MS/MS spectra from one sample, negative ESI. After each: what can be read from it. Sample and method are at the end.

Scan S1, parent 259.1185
- peak(59.014, 77) (C2H3O2-)
- peak(87.009, 65) (C3H3O3-)
- peak(143.072, 38) (C7H11O3-)
- peak(191.120, 32)
- peak(201.844, 32)
- peak(259.119, 100) (precursor)
What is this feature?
Tentative composition C12H19O6-. Elutes at 26.4 min. CE 30.
Chance of each structure for C12H20O6 [M-H]-: 8-[(2S,4S)-2,4-dihydroxy-3-oxooxolan-2-yl]octanoic acid, O=C(O)CCCCCCCC1(O)OCC(O)C1=O, p=0.09; CC(=O)OCCCC(O)CC1CC(O)CC(=O)O1, p=0.04; something else, p=0.87

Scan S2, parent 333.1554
- peak(59.014, 94) (C2H3O2-)
- peak(87.009, 100) (C3H3O3-)
- peak(92.061, 31)
- peak(113.061, 85) (C6H9O2-)
- peak(333.154, 64) (precursor)
Best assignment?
Tentative composition C15H25O8-. Elutes at 26.4 min. CE 30.

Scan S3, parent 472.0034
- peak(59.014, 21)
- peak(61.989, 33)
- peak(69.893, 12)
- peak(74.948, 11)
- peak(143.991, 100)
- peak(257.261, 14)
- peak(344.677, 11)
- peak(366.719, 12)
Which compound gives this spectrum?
Reads as salt cluster ion (C10H15NO13Na5-). Elutes at 26.4 min. CE 30.

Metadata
Organism or sample type: Caenorhabditis elegans
Instrument: Thermo Orbitrap ID-X Tribrid
This injection: genotype: wild type; medium: NGM plates with OP50, 51 mM NaCl; time: day 1 adult; material: whole worms (day 1 adults); method: negative mode lipidomics, C18; chromatography: Reversed phase; Thermo Accucore Vanquish C18+ UHPLC (100 x 2.1mm, 1.5um)
Title: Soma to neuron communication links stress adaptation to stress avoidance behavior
